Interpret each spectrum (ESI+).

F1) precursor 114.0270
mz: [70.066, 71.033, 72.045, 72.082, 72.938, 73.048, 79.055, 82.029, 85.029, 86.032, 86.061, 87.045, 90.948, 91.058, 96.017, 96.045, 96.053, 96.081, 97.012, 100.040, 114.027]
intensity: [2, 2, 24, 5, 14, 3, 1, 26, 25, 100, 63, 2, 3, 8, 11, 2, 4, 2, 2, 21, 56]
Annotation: Mass differences fit H2O to 96.017, CO to 86.032. It comes off at 377 s.

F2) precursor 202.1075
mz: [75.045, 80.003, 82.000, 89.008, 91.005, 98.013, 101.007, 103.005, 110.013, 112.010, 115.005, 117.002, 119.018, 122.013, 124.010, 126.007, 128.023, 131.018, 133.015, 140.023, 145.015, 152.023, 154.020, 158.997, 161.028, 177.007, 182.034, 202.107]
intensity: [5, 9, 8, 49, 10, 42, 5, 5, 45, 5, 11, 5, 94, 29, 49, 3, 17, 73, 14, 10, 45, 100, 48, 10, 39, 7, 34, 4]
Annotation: Ion formula C9H16NO4+; adduct and structure open. A better scan would help confirm this. Much of the strong signal is not assigned to this ion. It comes off at 378 s.

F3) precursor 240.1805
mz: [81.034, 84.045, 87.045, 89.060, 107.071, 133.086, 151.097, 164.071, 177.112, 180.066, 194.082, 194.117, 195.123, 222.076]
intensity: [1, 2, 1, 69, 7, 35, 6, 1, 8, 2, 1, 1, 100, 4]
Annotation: Likely 3,6,9,12-Tetraoxatetradecan-1-ol, CCOCCOCCOCCOCCO (C10H22O5, [M+NH4]+). Class: Organooxygen compounds. It comes off at 379 s.
Fragment ions: m/z 89.060 C4H9O2+; m/z 107.071 C4H11O3+; m/z 151.097 C6H15O4+ (loss of C4H11NO); m/z 177.112 C8H17O4+ (loss of C2H9NO); m/z 195.123 C8H19O5+ (loss of C2H7N)
Structure candidates for C10H22O5 [M+NH4]+, most likely first: 3,6,9,12-Tetraoxatetradecan-1-ol, CCOCCOCCOCCOCCO (73%); not listed (27%)

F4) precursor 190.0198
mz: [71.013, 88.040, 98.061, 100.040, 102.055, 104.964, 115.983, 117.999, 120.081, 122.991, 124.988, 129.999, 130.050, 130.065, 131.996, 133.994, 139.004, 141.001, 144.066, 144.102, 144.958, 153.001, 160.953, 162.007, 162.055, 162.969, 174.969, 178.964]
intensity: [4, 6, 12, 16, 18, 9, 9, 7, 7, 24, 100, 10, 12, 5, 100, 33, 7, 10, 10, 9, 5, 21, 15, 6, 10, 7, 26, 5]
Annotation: Mass differences fit C2H4O2 to 129.999. It comes off at 379 s.

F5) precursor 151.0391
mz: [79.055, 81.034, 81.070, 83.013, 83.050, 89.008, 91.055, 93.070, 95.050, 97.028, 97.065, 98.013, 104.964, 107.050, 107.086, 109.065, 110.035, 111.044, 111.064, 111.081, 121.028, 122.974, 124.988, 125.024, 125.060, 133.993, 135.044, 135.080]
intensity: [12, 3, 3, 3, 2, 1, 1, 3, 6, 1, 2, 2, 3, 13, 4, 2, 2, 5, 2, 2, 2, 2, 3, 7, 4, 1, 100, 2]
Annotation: Ion formula C8H7O3+; adduct and structure open. It comes off at 381 s.

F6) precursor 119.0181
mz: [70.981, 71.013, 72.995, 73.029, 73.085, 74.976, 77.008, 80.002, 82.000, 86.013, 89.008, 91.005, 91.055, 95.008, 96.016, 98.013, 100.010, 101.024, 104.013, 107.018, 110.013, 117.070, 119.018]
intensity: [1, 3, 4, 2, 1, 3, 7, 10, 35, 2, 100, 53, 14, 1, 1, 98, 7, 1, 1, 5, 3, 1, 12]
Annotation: Mass differences fit CH2O to 89.008. It comes off at 381 s.

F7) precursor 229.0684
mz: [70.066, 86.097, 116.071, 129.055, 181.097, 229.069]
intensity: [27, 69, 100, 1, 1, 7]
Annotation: No annotation. It comes off at 381 s.

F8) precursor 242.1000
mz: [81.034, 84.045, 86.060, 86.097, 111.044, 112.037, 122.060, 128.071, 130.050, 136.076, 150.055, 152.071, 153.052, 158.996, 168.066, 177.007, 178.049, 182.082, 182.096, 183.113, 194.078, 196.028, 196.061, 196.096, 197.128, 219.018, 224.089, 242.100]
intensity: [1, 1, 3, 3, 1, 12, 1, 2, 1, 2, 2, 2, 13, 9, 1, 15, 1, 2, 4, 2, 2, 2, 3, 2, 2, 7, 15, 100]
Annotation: Ion formula C9H17NNaO5+; adduct and structure open. It comes off at 382 s.
Fragment ions: m/z 81.034 C5H5O+; m/z 84.045 C4H6NO+; m/z 86.060 C4H8NO+; m/z 86.097 C5H12N+; m/z 111.044 C6H7O2+; m/z 112.037 C3H7NNaO2+; m/z 122.060 C7H8NO+; m/z 128.071 C6H10NO2+; m/z 130.050 C5H8NO3+; m/z 136.076 C8H10NO+; m/z 150.055 C8H8NO2+ (loss of CH9NaO3); m/z 152.071 C8H10NO2+ (loss of CH7NaO3); m/z 153.052 C6H10NaO3+ (loss of C3H7NO2); m/z 168.066 C8H10NO3+ (loss of CH7NaO2); m/z 182.082 C9H12NO3+ (loss of H5NaO2); m/z 224.089 C9H15NNaO4+ (loss of H2O); m/z 242.100 C9H17NNaO5+ (precursor)

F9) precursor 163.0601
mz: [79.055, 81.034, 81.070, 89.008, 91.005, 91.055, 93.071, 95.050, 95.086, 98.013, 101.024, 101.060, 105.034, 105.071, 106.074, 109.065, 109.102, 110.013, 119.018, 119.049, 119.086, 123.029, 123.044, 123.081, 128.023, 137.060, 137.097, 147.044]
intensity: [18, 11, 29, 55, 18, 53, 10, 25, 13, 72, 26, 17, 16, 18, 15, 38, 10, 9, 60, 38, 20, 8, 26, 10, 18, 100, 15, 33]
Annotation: Ion formula C6H11O5+; adduct and structure open. A better scan would help confirm this. Much of the strong signal is not assigned to this ion. It comes off at 383 s.

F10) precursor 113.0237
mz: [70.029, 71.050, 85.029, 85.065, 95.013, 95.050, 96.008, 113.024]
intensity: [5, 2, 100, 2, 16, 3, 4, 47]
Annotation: Tentative composition C5H5O3+. It comes off at 385 s.
Fragment ions: m/z 85.029 C4H5O2+ (loss of CO); m/z 95.013 C5H3O2+ (loss of H2O); m/z 113.024 C5H5O3+ (precursor)

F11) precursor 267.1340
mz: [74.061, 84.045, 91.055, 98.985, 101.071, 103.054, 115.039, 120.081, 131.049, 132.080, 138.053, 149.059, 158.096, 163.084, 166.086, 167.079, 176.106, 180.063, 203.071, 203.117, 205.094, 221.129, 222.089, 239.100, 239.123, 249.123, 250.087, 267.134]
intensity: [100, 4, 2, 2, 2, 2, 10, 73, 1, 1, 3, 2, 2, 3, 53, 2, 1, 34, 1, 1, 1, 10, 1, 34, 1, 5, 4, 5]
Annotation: Likely H-Thr-Phe-OH, CC(O)C(N)C(=O)NC(Cc1ccccc1)C(=O)O or a close isomer (C13H18N2O4, [M+H]+). Class: Carboxylic acids and derivatives. It comes off at 386 s.
Fragment ions: m/z 74.061 C3H8NO+; m/z 115.039 C5H7O3+; m/z 120.081 C8H10N+; m/z 166.086 C9H12NO2+; m/z 221.129 C12H17N2O2+ (loss of CH2O2); m/z 267.134 C13H19N2O4+ (precursor)
Structure candidates for C13H18N2O4 [M+H]+, most likely first: H-Thr-Phe-OH, CC(O)C(N)C(=O)NC(Cc1ccccc1)C(=O)O (89%); not listed (11%)

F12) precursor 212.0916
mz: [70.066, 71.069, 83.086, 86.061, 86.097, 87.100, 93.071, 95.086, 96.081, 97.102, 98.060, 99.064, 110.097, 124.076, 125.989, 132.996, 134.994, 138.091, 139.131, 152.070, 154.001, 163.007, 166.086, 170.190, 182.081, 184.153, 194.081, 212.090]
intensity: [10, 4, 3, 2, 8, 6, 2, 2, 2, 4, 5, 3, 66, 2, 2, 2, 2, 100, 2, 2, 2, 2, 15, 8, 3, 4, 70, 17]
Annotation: Ion C10H14NO4+, likely [M+H]+ of C10H13NO4; structure open. It comes off at 387 s.
Fragment ions: m/z 70.066 C4H8N+; m/z 98.060 C5H8NO+; m/z 110.097 C7H12N+; m/z 138.091 C8H12NO+ (loss of C2H2O3); m/z 166.086 C9H12NO2+ (loss of CH2O2); m/z 194.081 C10H12NO3+ (loss of H2O)

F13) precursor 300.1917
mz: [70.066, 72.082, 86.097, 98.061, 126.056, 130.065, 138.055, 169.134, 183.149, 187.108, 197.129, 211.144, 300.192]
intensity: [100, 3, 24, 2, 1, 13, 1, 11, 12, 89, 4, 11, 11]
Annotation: Ion C14H26N3O4+, likely [M+H]+ of C14H25N3O4; structure open. It comes off at 387 s.
Fragment ions: m/z 70.066 C4H8N+; m/z 86.097 C5H12N+; m/z 130.065 C9H8N+; m/z 169.134 C9H17N2O+; m/z 183.149 C10H19N2O+; m/z 187.108 C8H15N2O3+; m/z 211.144 C11H19N2O2+ (loss of C3H7NO2); m/z 300.192 C14H26N3O4+ (precursor)
Structure candidates for C14H25N3O4 [M+H]+, most likely first: Ile-Pro-Ala, CCC(C)C(N)C(=O)N1CCCC1C(=O)NC(C)C(=O)O (16%); Leu-Pro-Ala, CC(C)CC(N)C(=O)N1CCCC1C(=O)NC(C)C(=O)O (11%); not listed (73%)

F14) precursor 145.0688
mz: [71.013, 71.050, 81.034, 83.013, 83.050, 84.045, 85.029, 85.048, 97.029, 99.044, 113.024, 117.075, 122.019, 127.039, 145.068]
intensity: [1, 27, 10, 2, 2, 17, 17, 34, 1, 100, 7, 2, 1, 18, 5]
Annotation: Mass differences fit C2H4O2 to 85.048. Fragments with one fitting formula: 71.050 C4H7O+. It comes off at 388 s.

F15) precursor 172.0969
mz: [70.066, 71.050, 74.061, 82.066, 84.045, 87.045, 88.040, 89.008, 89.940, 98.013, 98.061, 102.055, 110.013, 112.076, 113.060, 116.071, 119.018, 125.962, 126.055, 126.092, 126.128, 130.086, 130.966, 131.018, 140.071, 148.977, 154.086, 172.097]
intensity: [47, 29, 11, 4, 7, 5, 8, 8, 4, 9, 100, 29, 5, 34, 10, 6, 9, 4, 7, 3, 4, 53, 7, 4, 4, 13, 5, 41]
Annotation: Ion C8H14NO3+, likely [M+H]+ of C8H13NO3; structure open. It comes off at 390 s.
Fragment ions: m/z 70.066 C4H8N+; m/z 71.050 C4H7O+; m/z 74.061 C3H8NO+ (loss of C5H6O2); m/z 82.066 C5H8N+ (loss of C3H6O3); m/z 84.045 C4H6NO+ (loss of C4H8O2); m/z 87.045 C4H7O2+ (loss of C4H7NO); m/z 88.040 C3H6NO2+ (loss of C5H8O); m/z 98.061 C5H8NO+ (loss of C3H6O2); m/z 102.055 C4H8NO2+ (loss of C4H6O); m/z 112.076 C6H10NO+ (loss of C2H4O2); m/z 113.060 C6H9O2+ (loss of C2H5NO); m/z 116.071 C5H10NO2+ (loss of C3H4O); m/z 126.055 C6H8NO2+ (loss of C2H6O); m/z 130.086 C6H12NO2+ (loss of C2H2O); m/z 154.086 C8H12NO2+ (loss of H2O); m/z 172.097 C8H14NO3+ (precursor)

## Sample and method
Species named by the depositors: Streptomyces
Mass spectrometer: Q Exactive
This injection: extract: methanol; genotype: wild type
Title: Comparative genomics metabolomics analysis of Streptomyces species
